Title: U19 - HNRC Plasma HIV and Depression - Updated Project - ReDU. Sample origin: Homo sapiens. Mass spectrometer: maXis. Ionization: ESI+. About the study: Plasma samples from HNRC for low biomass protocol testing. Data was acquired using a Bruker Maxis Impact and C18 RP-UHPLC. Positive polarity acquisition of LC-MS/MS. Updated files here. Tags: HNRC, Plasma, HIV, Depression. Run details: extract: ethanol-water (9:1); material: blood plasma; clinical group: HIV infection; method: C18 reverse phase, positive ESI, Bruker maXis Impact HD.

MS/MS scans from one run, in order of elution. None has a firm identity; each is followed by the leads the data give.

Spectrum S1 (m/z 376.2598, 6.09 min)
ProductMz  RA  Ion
208.1444  5  C11H18N3O+
209.1281  21  C11H17N2O2+
218.1293  7  C12H16N3O+
275.1758  10  C16H23N2O2+
292.2022  27  C16H26N3O2+
293.1867  19  C16H25N2O3+
294.1906  3
302.1855  30  C17H24N3O2+
303.1891  8
376.2592  100  C21H34N3O3+ (precursor)
Result: Likely CC(C)(C)C(=O)Nc1cc(NC(=O)C(C)(C)C)cc(NC(=O)C(C)(C)C)c1 (C21H33N3O3, [M+H]+). Likely class: Benzene and substituted derivatives.
Chance of each structure for C21H33N3O3 [M+H]+: CC(C)(C)C(=O)Nc1cc(NC(=O)C(C)(C)C)cc(NC(=O)C(C)(C)C)c1 0.71 | other 0.29

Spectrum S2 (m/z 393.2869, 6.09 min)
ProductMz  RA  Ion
209.1293  5
292.2008  7  C16H26N3O2+
293.1882  7
302.1882  13  C19H26O3+•
303.1877  2
358.2483  3
376.2596  100  C21H34N3O3+
377.2648  26
378.2632  3
Result: Tentatively CC(C)(C)C(=O)Nc1cc(NC(=O)C(C)(C)C)cc(NC(=O)C(C)(C)C)c1 (C21H33N3O3, [M+NH4]+). Likely class: Benzene and substituted derivatives.
Chance of each structure for C21H33N3O3 [M+NH4]+: CC(C)(C)C(=O)Nc1cc(NC(=O)C(C)(C)C)cc(NC(=O)C(C)(C)C)c1 0.67 | N-[3,5-bis(2-methylbutanoylamino)phenyl]-2-methylbutanamide, CCC(C)C(=O)Nc1cc(NC(=O)C(C)CC)cc(NC(=O)C(C)CC)c1 0.05 | other 0.28

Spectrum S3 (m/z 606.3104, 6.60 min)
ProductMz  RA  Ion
138.0362  13  C7H8NS+
140.0533  64  C7H10NS+
169.0791  14  C8H13N2S+
171.0952  63  C8H15N2S+
195.0597  25
197.0742  100  C9H13N2OS+
266.1319  18  C13H20N3OS+
268.1475  83  C13H22N3OS+
269.1519  12
296.1411  23  C14H22N3O2S+
Result: Likely CC(C)c1nc(CN(C)C(=O)NC(C(=O)NC(Cc2ccccc2)CC2OC(=O)NC2Cc2ccccc2)C(C)C)cs1 (C33H43N5O4S, [M+H]+). Likely class: Carboxylic acids and derivatives.
Chance of each structure for C33H43N5O4S [M+H]+: CC(C)c1nc(CN(C)C(=O)NC(C(=O)NC(Cc2ccccc2)CC2OC(=O)NC2Cc2ccccc2)C(C)C)cs1 0.77 | other 0.23

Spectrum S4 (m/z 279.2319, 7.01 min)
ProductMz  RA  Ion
67.0554  19
79.0532  13  C6H7+
81.0696  100  C6H9+
91.0553  13
93.0707  32
95.0848  99  C7H11+
107.0858  19  C8H11+
109.1005  30  C8H13+
135.1181  19
173.1313  12
Result: The ion is C18H31O2+. Likely class: Fatty Acyls. This scan alone may not settle the call.

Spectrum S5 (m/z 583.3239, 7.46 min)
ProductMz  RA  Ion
98.9842  11  H4O4P+
109.1011  7  C8H13+
155.0105  100  C3H8O5P+
194.1164  6
243.0328  5
267.2668  13  C18H35O+
341.3022  57
342.3125  5
546.3828  8
558.0203  11
Result: Likely the lipid LPI 18:0 (C27H53O12P, [M+H-H2O]+).

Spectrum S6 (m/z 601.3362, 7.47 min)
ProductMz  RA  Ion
98.9834  3
155.0099  18  C3H8O5P+
173.0204  4
261.0372  3
267.2666  4
341.3051  100  C21H41O3+
342.3080  21
343.3120  4
Result: Likely the lipid LPI 18:0 (C27H53O12P, [M+H]+).

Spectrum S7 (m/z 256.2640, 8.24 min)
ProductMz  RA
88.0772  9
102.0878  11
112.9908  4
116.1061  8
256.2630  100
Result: Likely formula C16H33NO ([M+H]+, ion C16H34NO+).

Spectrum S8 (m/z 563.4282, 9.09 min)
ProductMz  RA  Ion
247.1661  8  C14H24NaO2+
265.2126  4
283.1882  9  C14H28NaO4+
339.2511  100
340.2566  20
527.4049  4
560.1383  4
561.4120  14
563.4273  41  C32H60NaO6+ (precursor)
Result: Best ion formula, uncertain: C32H60NaO6+.
